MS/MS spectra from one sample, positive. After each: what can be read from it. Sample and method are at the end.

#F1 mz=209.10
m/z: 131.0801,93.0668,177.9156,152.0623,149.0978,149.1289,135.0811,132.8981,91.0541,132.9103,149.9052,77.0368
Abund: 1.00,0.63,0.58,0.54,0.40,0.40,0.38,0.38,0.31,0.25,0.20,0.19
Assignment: Likely inorganic or metal-containing ion. A better scan would help confirm this. Eluted at 17.3 min.

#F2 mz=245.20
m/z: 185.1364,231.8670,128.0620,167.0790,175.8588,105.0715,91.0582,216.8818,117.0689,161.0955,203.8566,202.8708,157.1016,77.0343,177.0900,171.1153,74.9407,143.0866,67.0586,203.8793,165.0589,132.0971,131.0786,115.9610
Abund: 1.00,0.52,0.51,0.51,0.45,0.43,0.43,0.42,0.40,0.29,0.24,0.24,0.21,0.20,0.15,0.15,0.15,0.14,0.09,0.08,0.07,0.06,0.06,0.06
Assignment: Likely inorganic or metal-containing ion. A better scan would help confirm this. Eluted at 17.3 min.

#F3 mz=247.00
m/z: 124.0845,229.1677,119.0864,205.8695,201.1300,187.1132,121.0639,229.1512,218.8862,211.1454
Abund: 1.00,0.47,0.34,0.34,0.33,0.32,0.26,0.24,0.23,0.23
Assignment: Likely inorganic or metal-containing ion. A better scan would help confirm this. Eluted at 17.3 min.

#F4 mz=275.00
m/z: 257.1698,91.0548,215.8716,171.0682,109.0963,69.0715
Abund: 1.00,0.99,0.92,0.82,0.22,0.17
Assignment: Likely inorganic or metal-containing ion. A better scan would help confirm this. Eluted at 17.3 min.

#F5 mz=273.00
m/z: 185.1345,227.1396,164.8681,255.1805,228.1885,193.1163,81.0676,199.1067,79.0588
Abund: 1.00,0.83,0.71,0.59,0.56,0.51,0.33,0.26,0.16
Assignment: Likely inorganic or metal-containing ion. A better scan would help confirm this. Eluted at 17.3 min.

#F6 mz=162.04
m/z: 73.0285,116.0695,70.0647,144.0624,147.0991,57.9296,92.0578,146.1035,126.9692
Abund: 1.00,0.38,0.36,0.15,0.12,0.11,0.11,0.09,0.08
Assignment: Small ions: 73.0285 C3H5O2+. Eluted at 17.3 min.

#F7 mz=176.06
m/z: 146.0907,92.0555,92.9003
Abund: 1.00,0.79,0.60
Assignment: Likely inorganic or metal-containing ion. A better scan would help confirm this. Eluted at 17.3 min.

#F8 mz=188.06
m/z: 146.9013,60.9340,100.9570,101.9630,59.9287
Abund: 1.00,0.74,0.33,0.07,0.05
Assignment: Likely inorganic or metal-containing ion. A better scan would help confirm this. Eluted at 17.3 min.

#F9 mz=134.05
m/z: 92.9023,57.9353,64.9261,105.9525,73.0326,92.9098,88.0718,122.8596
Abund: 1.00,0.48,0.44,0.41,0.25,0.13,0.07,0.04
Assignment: Likely inorganic or metal-containing ion. Eluted at 17.3 min.

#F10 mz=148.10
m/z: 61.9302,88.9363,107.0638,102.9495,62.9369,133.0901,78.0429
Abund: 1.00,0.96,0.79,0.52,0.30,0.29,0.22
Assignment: Likely inorganic or metal-containing ion. A better scan would help confirm this. Eluted at 17.3 min.

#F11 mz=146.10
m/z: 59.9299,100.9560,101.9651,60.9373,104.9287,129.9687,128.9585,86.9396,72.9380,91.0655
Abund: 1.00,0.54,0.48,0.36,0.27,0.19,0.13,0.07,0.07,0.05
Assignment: Likely inorganic or metal-containing ion. Eluted at 17.3 min.

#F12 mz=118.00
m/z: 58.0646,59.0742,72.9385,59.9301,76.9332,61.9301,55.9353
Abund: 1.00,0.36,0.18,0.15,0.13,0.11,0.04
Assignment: Likely inorganic or metal-containing ion. A better scan would help confirm this. Eluted at 17.3 min.

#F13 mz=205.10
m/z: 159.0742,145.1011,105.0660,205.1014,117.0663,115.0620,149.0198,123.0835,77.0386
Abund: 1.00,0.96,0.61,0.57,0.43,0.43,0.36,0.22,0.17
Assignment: Small ions: 117.0663 C4H9N2O2+, 105.0660 C3H9N2O2+, 77.0386 C6H5+. Eluted at 17.3 min.

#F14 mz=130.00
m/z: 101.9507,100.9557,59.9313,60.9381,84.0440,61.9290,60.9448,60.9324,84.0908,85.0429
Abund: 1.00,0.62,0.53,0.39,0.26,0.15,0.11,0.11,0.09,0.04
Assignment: Likely inorganic or metal-containing ion. Eluted at 17.3 min.

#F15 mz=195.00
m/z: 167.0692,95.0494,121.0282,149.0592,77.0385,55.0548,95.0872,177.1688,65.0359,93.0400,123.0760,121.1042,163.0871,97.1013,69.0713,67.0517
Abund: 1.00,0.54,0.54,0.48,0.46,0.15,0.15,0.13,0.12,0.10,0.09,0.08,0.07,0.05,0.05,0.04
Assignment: Not annotated. Eluted at 17.3 min.

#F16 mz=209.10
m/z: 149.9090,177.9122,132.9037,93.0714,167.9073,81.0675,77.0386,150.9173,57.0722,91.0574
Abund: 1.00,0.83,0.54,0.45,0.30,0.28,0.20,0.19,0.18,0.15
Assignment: Likely inorganic or metal-containing ion. A better scan would help confirm this. Eluted at 17.3 min.

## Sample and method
Sample origin: Mus musculus
Mass spectrometer: ABI Sciex 5600 TripleTOF
Study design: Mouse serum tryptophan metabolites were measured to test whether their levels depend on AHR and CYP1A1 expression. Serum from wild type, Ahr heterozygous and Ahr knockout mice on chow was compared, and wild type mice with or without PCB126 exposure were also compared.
Genotype: Ahr heterozygous (Ahr+/-)
Material: serum
Treatment: none (chow diet)
Dataset: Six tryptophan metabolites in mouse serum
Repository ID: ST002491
